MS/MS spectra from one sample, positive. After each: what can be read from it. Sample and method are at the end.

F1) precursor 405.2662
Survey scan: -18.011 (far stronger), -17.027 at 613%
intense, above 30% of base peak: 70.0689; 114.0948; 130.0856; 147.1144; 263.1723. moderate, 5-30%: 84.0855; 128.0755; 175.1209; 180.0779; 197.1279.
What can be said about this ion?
No confident formula. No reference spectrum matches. tR 8.2 min.

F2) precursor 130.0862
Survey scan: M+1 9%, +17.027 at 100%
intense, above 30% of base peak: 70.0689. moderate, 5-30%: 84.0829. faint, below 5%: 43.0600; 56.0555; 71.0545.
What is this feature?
Best ion formula, uncertain: C6H12NO2+. This spectrum alone may not be enough to confirm it. Some main peaks are unassigned, so the spectrum may be mixed. tR 8.2 min.

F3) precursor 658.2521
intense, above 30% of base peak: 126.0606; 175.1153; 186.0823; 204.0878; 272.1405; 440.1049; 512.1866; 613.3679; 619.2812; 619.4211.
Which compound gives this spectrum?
Best ion formula, uncertain: C26H44NO18+. Some main peaks are unassigned, so the spectrum may be mixed. The spectrum may be mixed. tR 8.2 min.

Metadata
Species: Haliotis discus hannai
Mass spectrometer: ABI Sciex 5600 TripleTOF
Study design: Juvenile Pacific abalone were acclimated at 10 °C or 30 °C for 62 days, then exposed to acute 31 °C heat stress. Hepatopancreas metabolomes were compared before and after heat exposure to study metabolic adaptation to heat.
Run details: method: positive ion mode, HILIC; material: hepatopancreas; acclimation: 30 °C for 62 days; treatment: 31 °C acute heat for 3 hours; chromatography: HILIC; Acquity UPLC BEH Amide (100 x 2.1mm, 1.7µm)
Title: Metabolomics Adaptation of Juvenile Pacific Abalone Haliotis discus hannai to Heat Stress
